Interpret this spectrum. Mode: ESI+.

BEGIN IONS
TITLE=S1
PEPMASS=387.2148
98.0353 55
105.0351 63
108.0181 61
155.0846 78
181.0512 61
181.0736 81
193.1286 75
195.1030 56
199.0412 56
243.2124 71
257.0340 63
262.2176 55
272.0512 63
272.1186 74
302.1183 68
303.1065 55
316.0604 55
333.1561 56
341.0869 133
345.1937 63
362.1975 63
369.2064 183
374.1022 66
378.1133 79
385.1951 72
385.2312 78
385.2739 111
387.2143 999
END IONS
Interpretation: Best ion formula, uncertain: C21H32NaO5+. This scan alone may not settle the call. It comes off at 455 s.

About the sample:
Sample origin: Citrus sinensis
Mass spectrometer: maXis 4G
Preparation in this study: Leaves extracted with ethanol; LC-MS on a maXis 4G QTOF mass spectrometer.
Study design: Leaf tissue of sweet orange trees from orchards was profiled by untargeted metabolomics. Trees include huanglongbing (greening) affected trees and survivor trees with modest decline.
Material: leaf
Extract: ethanol
Method: maXis 4G LC-MS
Dataset: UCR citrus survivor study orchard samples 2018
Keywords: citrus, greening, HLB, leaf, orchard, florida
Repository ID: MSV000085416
